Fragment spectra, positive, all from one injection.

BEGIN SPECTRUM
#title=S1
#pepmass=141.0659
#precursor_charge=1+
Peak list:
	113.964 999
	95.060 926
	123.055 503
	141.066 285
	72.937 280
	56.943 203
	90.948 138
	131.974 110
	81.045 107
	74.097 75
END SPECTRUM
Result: Ion formula probably C6H9N2O2+. It comes off at 0.3 min.

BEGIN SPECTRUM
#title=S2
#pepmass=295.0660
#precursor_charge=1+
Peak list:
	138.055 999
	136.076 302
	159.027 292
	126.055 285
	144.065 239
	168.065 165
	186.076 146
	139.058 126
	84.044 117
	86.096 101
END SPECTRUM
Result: Ion formula probably C10H8N8NaO2+. This scan alone may not settle the call. It comes off at 0.3 min.

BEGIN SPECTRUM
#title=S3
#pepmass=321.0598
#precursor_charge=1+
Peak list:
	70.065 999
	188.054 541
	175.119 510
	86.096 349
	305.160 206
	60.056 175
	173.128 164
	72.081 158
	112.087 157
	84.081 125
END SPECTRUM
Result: By mass alone: 112.087 C5H10N3+, 86.096 C5H12N+, 84.081 C5H10N+, 72.081 C4H10N+, 70.065 C4H8N+. Possible markers: 86.096 (leucine or isoleucine immonium), 70.065 (proline immonium). It comes off at 0.5 min.

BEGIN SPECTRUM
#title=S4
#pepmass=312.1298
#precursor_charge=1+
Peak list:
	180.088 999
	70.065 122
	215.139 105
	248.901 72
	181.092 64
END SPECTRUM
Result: [M+H]+ of C12H17N5O5; a weak lead is N2,N2-Dimethylguanosine, CN(C)c1nc2c(ncn2C2OC(CO)C(O)C2O)c(=O)[nH]1 or something close to it. Likely class: Purine nucleosides. Confidence 0.69. It comes off at 0.7 min.
Ranked candidates for C12H17N5O5 [M+H]+: N2,N2-Dimethylguanosine, CN(C)c1nc2c(ncn2C2OC(CO)C(O)C2O)c(=O)[nH]1: 0.23 | CCNc1nc2c(=O)[nH]cnc2n1C1OC(CO)C(O)C1O: 0.03 | OCCNc1ncnc2c1ncn2C1OC(CO)C(O)C1O: 0.03 | not listed: 0.71
Fragment ions: 180.088 C7H10N5O+ | 70.065 C4H8N+

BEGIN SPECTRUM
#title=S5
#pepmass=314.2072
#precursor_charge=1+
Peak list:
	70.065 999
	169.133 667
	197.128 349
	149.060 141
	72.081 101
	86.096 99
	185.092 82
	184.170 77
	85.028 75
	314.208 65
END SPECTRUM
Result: Likely Pro-Val-Val, CC(C)C(NC(=O)C(NC(=O)C1CCCN1)C(C)C)C(=O)O or a close isomer (C15H27N3O4, [M+H]+). Confidence 0.72. It comes off at 1.3 min.
Ranked candidates for C15H27N3O4 [M+H]+: Pro-Val-Val, CC(C)C(NC(=O)C(NC(=O)C1CCCN1)C(C)C)C(=O)O: 0.72 | not listed: 0.28
Fragment ions: 314.208 precursor | 197.128 C10H17N2O2+ | 185.092 C8H13N2O3+ | 184.170 C11H22NO+ | 169.133 C9H17N2O+ | 149.060 C9H9O2+ | 86.096 C5H12N+ | 85.028 C4H5O2+ | 72.081 C4H10N+ | 70.065 C4H8N+

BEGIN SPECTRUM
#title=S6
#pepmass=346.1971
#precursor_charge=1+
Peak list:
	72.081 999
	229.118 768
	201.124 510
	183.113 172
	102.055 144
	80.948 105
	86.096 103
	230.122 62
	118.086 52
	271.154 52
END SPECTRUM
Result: Likely formula C15H27N3O6 ([M+H]+, ion C15H28N3O6+). Confidence 0.99. It comes off at 1.4 min.
Ranked candidates for C15H27N3O6 [M+H]+: Val-Glu-Val, CC(C)C(N)C(=O)NC(CCC(=O)O)C(=O)NC(C(=O)O)C(C)C: 0.28 | Glu-Val-Val, CC(C)C(NC(=O)C(NC(=O)C(N)CCC(=O)O)C(C)C)C(=O)O: 0.10 | not listed: 0.62
Fragment ions: 271.154 C14H23O5+ (loss of CH5N3O) | 229.118 C10H17N2O4+ | 201.124 C9H17N2O3+ | 183.113 C9H15N2O2+ | 118.086 C5H12NO2+ | 102.055 C4H8NO2+ | 86.096 C5H12N+ | 72.081 C4H10N+

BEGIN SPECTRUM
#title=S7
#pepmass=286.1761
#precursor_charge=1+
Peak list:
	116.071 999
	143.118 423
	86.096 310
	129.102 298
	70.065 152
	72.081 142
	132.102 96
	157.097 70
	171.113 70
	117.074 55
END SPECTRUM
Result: [M+H]+ of C13H23N3O4; a weak lead is Gly-Ile-Pro, CCC(C)C(NC(=O)CN)C(=O)N1CCCC1C(=O)O or something close to it. Confidence 0.51. It comes off at 2.0 min.
Ranked candidates for C13H23N3O4 [M+H]+: Gly-Ile-Pro, CCC(C)C(NC(=O)CN)C(=O)N1CCCC1C(=O)O: 0.51 | Gly-Leu-Pro, CC(C)CC(NC(=O)CN)C(=O)N1CCCC1C(=O)O: 0.07 | not listed: 0.42
Fragment ions: 171.113 C8H15N2O2+ | 157.097 C7H13N2O2+ | 143.118 C7H15N2O+ | 132.102 C6H14NO2+ | 129.102 C6H13N2O+ | 116.071 C5H10NO2+ | 86.096 C5H12N+ | 72.081 C4H10N+ | 70.065 C4H8N+

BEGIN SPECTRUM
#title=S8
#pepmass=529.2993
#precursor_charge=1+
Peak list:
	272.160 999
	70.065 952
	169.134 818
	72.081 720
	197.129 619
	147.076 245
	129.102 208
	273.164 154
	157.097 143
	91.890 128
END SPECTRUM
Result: By mass alone: 169.134 C9H17N2O+, 157.097 C7H13N2O2+, 147.076 C5H11N2O3+, 129.102 C6H13N2O+, 72.081 C4H10N+, 70.065 C4H8N+. Possible markers: 70.065 (proline immonium). Tentative formulas, best first: C26H42N4NaO6+ 0.12. It comes off at 2.0 min.

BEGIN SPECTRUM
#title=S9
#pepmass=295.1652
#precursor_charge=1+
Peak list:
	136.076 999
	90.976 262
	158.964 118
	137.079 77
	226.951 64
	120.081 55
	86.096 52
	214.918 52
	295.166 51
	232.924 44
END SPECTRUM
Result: Likely H-Tyr-Ile-OH, CCC(C)C(NC(=O)C(N)Cc1ccc(O)cc1)C(=O)O or a close isomer (C15H22N2O4, [M+H]+). Likely class: Carboxylic acids and derivatives. Confidence 0.77. It comes off at 2.1 min.
Fragment ions: 295.166 precursor | 136.076 C8H10NO+ | 120.081 C8H10N+ | 86.096 C5H12N+

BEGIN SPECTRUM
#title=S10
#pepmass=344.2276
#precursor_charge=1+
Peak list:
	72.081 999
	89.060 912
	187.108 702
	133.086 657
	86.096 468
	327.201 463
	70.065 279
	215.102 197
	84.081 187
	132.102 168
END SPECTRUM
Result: Composition C14H34NO8+; not identified further. Likely class: Organooxygen compounds. This scan alone may not settle the call. Confidence 0.98. It comes off at 2.2 min.
Fragment ions: 327.201 C14H31O8+ (loss of NH3) | 133.086 C6H13O3+ | 89.060 C4H9O2+

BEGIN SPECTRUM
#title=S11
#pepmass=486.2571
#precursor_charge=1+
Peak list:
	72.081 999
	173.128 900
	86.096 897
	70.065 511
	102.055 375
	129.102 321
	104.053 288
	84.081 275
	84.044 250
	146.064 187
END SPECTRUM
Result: By mass alone: 173.128 C8H17N2O2+, 129.102 C6H13N2O+, 102.055 C4H8NO2+, 86.096 C5H12N+, 84.081 C5H10N+, 84.044 C4H6NO+, 72.081 C4H10N+, 70.065 C4H8N+. Possible markers: 86.096 (leucine or isoleucine immonium), 84.081 (lysine or pipecolate immonium), 84.044 (glutamate or glutamine fragment). Tentative formulas, best first: C22H40N5O3S2+ 0.08. It comes off at 2.2 min.

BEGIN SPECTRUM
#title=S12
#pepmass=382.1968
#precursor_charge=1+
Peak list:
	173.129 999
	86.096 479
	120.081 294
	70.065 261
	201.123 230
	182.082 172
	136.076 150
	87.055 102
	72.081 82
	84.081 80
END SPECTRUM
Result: Likely formula C18H27N3O6 ([M+H]+, ion C18H28N3O6+). Likely class: Polypeptides. Confidence 0.97. It comes off at 2.3 min.
Ranked candidates for C18H27N3O6 [M+H]+: Ser-Leu-Tyr, CC(C)CC(NC(=O)C(N)CO)C(=O)NC(Cc1ccc(O)cc1)C(=O)O: 0.30 | Ser-Ile-Tyr, CCC(C)C(NC(=O)C(N)CO)C(=O)NC(Cc1ccc(O)cc1)C(=O)O: 0.12 | not listed: 0.58
Fragment ions: 201.123 C9H17N2O3+ | 182.082 C9H12NO3+ | 173.129 C8H17N2O2+ | 136.076 C8H10NO+ | 120.081 C8H10N+ | 87.055 C3H7N2O+ | 86.096 C5H12N+ | 84.081 C5H10N+ | 72.081 C4H10N+ | 70.065 C4H8N+

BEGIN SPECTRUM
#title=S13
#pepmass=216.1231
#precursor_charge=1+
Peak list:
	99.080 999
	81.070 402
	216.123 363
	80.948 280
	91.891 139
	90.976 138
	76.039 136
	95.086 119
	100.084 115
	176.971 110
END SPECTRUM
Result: Likely formula C10H17NO4 ([M+H]+, ion C10H18NO4+). Likely class: Carboxylic acids and derivatives. Confidence 0.85. It comes off at 2.4 min.
Fragment ions: 216.123 precursor | 99.080 C6H11O+ | 95.086 C7H11+ | 81.070 C6H9+ | 76.039 C2H6NO2+

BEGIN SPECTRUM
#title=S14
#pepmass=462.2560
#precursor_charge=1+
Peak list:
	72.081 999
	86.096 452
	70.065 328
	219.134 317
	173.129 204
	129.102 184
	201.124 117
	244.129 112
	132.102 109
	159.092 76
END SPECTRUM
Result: By mass alone: 173.129 C8H17N2O2+, 159.092 C10H11N2+, 132.102 C6H14NO2+, 129.102 C6H13N2O+, 86.096 C5H12N+, 72.081 C4H10N+, 70.065 C4H8N+. Possible markers: 86.096 (leucine or isoleucine immonium), 70.065 (proline immonium). Tentative formulas, best first: C19H36N5O8+ 0.19. It comes off at 2.4 min.

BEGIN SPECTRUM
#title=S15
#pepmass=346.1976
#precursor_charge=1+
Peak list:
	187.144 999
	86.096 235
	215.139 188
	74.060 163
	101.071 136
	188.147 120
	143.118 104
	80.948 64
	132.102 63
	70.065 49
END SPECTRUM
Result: Ion formula probably C15H28N3O6+. Confidence 0.66. It comes off at 2.5 min.
Ranked candidates for C15H27N3O6 [M+H]+: CCC(C)C(NC(=O)C(NC(=O)C(C)NC(C)=O)C(C)O)C(=O)O (in silico): 0.12 | not listed: 0.88
Fragment ions: 215.139 C10H19N2O3+ | 187.144 C9H19N2O2+ | 143.118 C7H15N2O+ | 132.102 C6H14NO2+ | 101.071 C4H9N2O+ | 86.096 C5H12N+ | 74.060 C3H8NO+ | 70.065 C4H8N+

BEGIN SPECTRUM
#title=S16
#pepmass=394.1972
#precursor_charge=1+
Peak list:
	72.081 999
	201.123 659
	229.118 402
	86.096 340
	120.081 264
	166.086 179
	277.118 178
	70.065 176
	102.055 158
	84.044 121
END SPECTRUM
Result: [M+H]+ of C19H27N3O6; a weak lead is Val-Glu-Phe, CC(C)C(N)C(=O)NC(CCC(=O)O)C(=O)NC(Cc1ccccc1)C(=O)O or something close to it. Likely class: Carboxylic acids and derivatives. Confidence 0.70. It comes off at 2.5 min.
Ranked candidates for C19H27N3O6 [M+H]+: Val-Glu-Phe, CC(C)C(N)C(=O)NC(CCC(=O)O)C(=O)NC(Cc1ccccc1)C(=O)O: 0.70 | not listed: 0.30
Fragment ions: 277.118 C14H17N2O4+ | 229.118 C10H17N2O4+ | 201.123 C9H17N2O3+ | 166.086 C9H12NO2+ | 120.081 C8H10N+ | 102.055 C4H8NO2+ | 86.096 C5H12N+ | 84.044 C4H6NO+ | 72.081 C4H10N+ | 70.065 C4H8N+

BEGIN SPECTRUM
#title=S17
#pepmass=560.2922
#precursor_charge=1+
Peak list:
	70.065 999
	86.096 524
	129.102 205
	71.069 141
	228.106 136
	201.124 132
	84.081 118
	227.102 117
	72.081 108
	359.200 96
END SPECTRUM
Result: By mass alone: 129.102 C6H13N2O+, 86.096 C5H12N+, 84.081 C5H10N+, 72.081 C4H10N+, 70.065 C4H8N+. Possible markers: 86.096 (leucine or isoleucine immonium), 70.065 (proline immonium). It comes off at 2.6 min.

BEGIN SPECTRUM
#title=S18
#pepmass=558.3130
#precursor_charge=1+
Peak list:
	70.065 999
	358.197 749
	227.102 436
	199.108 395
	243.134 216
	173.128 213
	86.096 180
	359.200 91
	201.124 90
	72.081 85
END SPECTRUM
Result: Likely formula C25H43N5O9 ([M+H]+, ion C25H44N5O9+). Confidence 0.77. It comes off at 2.7 min.
Fragment ions: 358.197 C16H28N3O6+ | 243.134 C11H19N2O4+ | 227.102 C10H15N2O4+ | 201.124 C9H17N2O3+ | 199.108 C9H15N2O3+ | 173.128 C8H17N2O2+ | 86.096 C5H12N+ | 72.081 C4H10N+ | 70.065 C4H8N+

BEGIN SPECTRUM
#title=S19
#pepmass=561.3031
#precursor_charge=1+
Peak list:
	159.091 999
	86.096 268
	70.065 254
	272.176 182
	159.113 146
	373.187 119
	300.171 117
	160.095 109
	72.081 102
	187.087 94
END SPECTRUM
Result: By mass alone: 159.113 C7H15N2O2+, 159.091 C10H11N2+, 86.096 C5H12N+, 72.081 C4H10N+, 70.065 C4H8N+. Possible markers: 159.091 (tryptophan immonium), 86.096 (leucine or isoleucine immonium), 70.065 (proline immonium). Tentative formulas, best first: C27H41N6O7+ 0.09. It comes off at 2.8 min.

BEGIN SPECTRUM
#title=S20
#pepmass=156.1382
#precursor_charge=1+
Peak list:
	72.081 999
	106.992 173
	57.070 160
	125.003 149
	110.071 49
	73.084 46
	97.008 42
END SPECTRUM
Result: Likely formula C9H17NO ([M+H]+, ion C9H18NO+). Confidence 0.81. It comes off at 3.2 min.
Fragment ions: 72.081 C4H10N+ (loss of C5H8O) | 57.070 C4H9+ (loss of C5H9NO)

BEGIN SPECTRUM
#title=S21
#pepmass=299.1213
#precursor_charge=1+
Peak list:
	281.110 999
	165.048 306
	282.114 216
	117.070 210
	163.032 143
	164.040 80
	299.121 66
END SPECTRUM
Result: [M+H]+ of C17H18N2OS; best candidate, uncertain: Cc1ccc2nc(SCC(C)(O)c3ccccc3)[nH]c2c1. Confidence 0.63. It comes off at 3.3 min.
Ranked candidates for C17H18N2OS [M+H]+: Cc1ccc2nc(SCC(C)(O)c3ccccc3)[nH]c2c1: 0.63 | not listed: 0.37
Fragment ions: 299.121 precursor | 281.110 C17H17N2S+ (loss of H2O) | 165.048 C8H9N2S+ | 163.032 C8H7N2S+ | 117.070 C9H9+

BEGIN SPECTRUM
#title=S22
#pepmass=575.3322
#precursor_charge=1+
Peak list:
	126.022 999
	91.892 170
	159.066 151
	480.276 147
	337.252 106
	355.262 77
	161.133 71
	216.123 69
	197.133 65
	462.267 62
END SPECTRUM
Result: By mass alone: 161.133 C12H17+, 159.066 C7H11O4+. It comes off at 3.4 min.

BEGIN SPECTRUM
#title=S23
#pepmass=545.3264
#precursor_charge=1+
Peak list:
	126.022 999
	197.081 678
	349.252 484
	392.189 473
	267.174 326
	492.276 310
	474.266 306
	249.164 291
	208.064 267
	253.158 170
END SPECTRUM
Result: Tentative formulas, best first: C27H49N2O7S+ 0.20. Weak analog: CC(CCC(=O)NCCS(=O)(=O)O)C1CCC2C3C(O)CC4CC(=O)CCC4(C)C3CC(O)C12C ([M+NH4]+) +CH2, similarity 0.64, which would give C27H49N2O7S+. It comes off at 3.6 min.

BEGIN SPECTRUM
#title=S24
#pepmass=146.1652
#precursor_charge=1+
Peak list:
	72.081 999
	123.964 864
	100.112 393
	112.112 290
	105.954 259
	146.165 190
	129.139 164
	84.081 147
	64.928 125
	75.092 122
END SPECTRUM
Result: spermidine, NCCCCNCCCN; C7H19N3, [M+H]+. No standard was run. It comes off at 4.1 min.

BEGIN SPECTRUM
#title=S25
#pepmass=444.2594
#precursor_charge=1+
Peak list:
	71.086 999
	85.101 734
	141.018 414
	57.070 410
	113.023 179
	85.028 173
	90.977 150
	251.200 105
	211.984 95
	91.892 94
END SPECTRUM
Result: Ion formula probably C22H38NO8+. Confidence 0.76. It comes off at 4.6 min.
Fragment ions: 251.200 C16H27O2+ | 141.018 C6H5O4+ | 113.023 C5H5O3+ | 85.101 C6H13+ | 85.028 C4H5O2+ | 71.086 C5H11+ | 57.070 C4H9+

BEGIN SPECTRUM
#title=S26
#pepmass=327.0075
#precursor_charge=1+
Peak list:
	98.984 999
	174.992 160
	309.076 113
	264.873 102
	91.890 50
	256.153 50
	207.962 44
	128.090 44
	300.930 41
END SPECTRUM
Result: Ion formula probably C9H19Cl3O4P+. Confidence 0.85. It comes off at 4.6 min.
Ranked candidates for C9H18Cl3O4P [M+H]+: Tris(1-chloro-2-propyl)phosphate, CC(CCl)OP(=O)(OC(C)CCl)OC(C)CCl: 0.24 | Tris(2-chloropropyl) phosphate, CC(Cl)COP(=O)(OCC(C)Cl)OCC(C)Cl: 0.11 | not listed: 0.65

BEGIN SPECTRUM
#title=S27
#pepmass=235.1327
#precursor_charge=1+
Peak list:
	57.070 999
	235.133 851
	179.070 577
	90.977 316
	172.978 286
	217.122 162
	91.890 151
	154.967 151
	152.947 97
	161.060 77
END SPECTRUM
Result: Composition C14H19O3+; not identified further. This scan alone may not settle the call. Confidence 0.98. It comes off at 4.7 min.
Fragment ions: 235.133 precursor | 217.122 C14H17O2+ (loss of H2O) | 179.070 C10H11O3+ (loss of C4H8) | 161.060 C10H9O2+ (loss of C4H10O) | 57.070 C4H9+

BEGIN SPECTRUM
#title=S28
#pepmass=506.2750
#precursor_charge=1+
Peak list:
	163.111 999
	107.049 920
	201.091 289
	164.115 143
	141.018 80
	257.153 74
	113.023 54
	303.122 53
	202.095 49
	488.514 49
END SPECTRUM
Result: By mass alone: 163.111 C11H15O+, 141.018 C6H5O4+, 113.023 C5H5O3+, 107.049 C7H7O+. It comes off at 4.8 min.

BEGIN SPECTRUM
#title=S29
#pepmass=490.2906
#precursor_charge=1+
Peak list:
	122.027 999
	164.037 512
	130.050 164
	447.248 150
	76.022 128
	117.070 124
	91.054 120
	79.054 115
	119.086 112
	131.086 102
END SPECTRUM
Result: Composition C22H46NNaO7P+; not identified further. Another ion of the same compound would help confirm this. It comes off at 5.5 min.

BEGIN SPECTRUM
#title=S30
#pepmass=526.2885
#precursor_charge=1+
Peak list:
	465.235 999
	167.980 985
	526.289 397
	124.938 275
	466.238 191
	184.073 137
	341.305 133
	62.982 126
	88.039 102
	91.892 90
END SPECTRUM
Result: By mass alone: 88.039 C3H6NO2+. It comes off at 5.8 min.

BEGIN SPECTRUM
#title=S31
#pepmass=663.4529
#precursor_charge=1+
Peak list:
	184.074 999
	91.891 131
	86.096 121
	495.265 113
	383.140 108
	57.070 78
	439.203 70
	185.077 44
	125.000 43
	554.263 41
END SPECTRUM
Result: By mass alone: 86.096 C5H12N+, 57.070 C4H9+. It comes off at 6.5 min.

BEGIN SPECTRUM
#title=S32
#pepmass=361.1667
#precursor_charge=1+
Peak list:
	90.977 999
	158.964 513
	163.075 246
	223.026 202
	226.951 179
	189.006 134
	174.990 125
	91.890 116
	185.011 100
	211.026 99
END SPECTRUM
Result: Likely iron adduct ion: FeC17H32NO2Na+. Confidence 0.51. It comes off at 6.6 min.

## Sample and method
Source: Mus sp.
Acquired on: Q Exactive
Run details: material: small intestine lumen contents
Study: Mice GI lumen contents
